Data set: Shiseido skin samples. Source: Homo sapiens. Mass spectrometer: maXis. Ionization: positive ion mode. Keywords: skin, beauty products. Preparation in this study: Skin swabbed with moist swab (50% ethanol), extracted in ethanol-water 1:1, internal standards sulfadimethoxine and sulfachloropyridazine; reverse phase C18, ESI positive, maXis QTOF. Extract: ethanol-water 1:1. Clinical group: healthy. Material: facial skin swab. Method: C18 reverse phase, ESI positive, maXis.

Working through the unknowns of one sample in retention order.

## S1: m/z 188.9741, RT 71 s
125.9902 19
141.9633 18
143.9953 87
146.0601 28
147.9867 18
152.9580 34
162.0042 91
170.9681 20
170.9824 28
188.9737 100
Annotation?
Likely inorganic or metal-containing ion. A better scan would help confirm this. Estimated probability 0.76.

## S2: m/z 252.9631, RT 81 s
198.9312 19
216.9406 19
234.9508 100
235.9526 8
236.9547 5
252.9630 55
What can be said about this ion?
Likely inorganic or metal-containing ion. Estimated probability 0.80.

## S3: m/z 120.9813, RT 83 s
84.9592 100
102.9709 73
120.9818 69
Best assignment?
Likely inorganic or metal-containing ion. A better scan would help confirm this. Estimated probability 0.76.

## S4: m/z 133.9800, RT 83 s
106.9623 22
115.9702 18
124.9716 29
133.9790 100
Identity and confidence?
Likely inorganic or metal-containing ion. A better scan would help confirm this. Estimated probability 0.74.

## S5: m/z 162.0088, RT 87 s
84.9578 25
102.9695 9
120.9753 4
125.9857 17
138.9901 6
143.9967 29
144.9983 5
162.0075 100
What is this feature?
Likely inorganic or metal-containing ion. Estimated probability 0.80.

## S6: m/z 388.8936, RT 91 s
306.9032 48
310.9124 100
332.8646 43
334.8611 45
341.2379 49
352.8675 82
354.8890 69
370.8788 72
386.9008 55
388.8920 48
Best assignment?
Losses from the precursor: 3 H2O to 334.8611. No formula scored well. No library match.

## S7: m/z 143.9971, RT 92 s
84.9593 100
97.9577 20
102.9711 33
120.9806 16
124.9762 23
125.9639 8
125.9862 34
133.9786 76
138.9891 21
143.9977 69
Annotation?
Likely inorganic or metal-containing ion. Estimated probability 0.80.

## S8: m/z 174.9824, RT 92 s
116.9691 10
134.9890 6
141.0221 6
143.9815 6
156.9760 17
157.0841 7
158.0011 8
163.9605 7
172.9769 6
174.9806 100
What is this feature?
Likely inorganic or metal-containing ion. A better scan would help confirm this. Estimated probability 0.78.

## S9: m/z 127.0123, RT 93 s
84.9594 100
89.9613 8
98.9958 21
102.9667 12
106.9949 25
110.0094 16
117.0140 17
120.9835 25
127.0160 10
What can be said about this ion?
Likely inorganic or metal-containing ion. A better scan would help confirm this. Estimated probability 0.70.

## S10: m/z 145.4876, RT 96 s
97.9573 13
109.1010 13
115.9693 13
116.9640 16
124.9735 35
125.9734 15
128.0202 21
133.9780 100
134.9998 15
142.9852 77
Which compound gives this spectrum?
Likely inorganic or metal-containing ion. Estimated probability 0.80.

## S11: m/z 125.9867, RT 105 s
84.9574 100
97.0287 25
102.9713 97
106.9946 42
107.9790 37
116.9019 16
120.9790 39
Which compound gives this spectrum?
Likely inorganic or metal-containing ion. A better scan would help confirm this. Estimated probability 0.62.

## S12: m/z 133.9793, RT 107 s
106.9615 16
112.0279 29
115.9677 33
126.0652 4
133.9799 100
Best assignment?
Likely inorganic or metal-containing ion. A better scan would help confirm this. Estimated probability 0.78.

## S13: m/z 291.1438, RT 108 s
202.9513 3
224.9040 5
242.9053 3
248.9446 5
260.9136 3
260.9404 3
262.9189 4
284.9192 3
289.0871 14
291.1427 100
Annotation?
Tentative composition C11H24NaO7+. Another ion of the same compound would help confirm this.

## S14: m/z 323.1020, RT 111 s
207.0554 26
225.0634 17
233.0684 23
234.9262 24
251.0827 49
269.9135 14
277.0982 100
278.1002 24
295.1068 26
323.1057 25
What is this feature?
Losses from the precursor: CO to 295.1068, CH2O2 to 277.0982. Ranked ion formulas (unconfirmed): C18H15N2O4+, score 0.61. If right, neutral C18H14N2O4, [M+H]+. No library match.

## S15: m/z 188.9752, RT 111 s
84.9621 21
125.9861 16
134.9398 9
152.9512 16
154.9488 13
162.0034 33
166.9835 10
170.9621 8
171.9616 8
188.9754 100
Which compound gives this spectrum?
Likely inorganic or metal-containing ion. Estimated probability 0.80.

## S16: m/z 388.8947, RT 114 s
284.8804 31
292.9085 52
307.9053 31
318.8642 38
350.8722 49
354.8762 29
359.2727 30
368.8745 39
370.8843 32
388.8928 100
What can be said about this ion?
Losses from the precursor: H2O to 370.8843. No formula scored well. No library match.

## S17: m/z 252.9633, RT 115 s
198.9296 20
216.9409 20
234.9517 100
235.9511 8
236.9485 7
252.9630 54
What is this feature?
Likely inorganic or metal-containing ion. Estimated probability 0.80.

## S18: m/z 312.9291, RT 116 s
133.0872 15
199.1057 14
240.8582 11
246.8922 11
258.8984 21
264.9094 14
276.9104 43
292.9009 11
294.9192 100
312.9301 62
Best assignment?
Likely inorganic or metal-containing ion. A better scan would help confirm this. Estimated probability 0.64.

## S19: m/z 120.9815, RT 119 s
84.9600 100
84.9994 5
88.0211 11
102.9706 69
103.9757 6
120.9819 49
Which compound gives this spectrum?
Likely inorganic or metal-containing ion. A better scan would help confirm this. Estimated probability 0.74.

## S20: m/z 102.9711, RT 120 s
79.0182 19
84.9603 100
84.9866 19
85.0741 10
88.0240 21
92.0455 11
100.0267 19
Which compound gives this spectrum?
Likely inorganic or metal-containing ion. A better scan would help confirm this. Estimated probability 0.77.

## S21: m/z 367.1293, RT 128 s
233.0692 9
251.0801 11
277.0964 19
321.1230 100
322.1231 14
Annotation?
Losses from the precursor: CH2O2 to 321.1230. Ranked ion formulas (unconfirmed): C18H18F3N2O3+, score 0.09. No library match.

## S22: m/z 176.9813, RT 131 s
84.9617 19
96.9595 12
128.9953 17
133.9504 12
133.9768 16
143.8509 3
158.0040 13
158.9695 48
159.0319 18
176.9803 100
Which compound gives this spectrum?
Losses from the precursor: H2O to 158.9695, HNCO to 133.9768. No formula scored well. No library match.

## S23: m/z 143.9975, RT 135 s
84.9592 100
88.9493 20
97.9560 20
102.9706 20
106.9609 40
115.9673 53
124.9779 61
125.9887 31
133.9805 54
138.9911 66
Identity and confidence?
Likely inorganic or metal-containing ion. Estimated probability 0.80.

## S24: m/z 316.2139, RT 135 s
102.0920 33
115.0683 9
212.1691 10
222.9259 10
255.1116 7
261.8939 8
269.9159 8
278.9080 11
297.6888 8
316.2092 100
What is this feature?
Tentative composition C16H30NO5+. A better scan would help confirm this.

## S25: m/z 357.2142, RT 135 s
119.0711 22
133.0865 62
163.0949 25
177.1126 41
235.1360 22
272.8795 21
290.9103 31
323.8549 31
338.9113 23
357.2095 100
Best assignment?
Tentative composition C15H33O9+. A better scan would help confirm this. Much of the strong signal is not assigned to this ion.

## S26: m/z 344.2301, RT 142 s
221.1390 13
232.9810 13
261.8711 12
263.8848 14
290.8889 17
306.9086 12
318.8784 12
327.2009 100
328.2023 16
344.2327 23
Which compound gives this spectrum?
Losses from the precursor: NH3 to 327.2009. Composition C14H34NO8+; not identified further. A better scan would help confirm this.

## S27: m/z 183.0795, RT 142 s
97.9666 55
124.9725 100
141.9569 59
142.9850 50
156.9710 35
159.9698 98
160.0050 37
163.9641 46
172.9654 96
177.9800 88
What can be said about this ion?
Likely inorganic or metal-containing ion. A better scan would help confirm this. Estimated probability 0.76.

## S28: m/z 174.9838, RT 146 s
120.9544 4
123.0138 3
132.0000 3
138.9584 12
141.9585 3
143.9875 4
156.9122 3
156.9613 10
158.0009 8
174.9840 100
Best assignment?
Likely inorganic or metal-containing ion. A better scan would help confirm this. Estimated probability 0.72.

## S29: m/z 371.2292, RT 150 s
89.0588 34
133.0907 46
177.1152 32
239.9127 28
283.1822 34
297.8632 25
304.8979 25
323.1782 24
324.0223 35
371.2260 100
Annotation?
Tentative composition C16H35O9+. A better scan would help confirm this. Much of the strong signal is not assigned to this ion.

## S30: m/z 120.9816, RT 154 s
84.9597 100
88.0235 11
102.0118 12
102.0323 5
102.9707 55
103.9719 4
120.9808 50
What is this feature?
Likely inorganic or metal-containing ion. A better scan would help confirm this. Estimated probability 0.69.
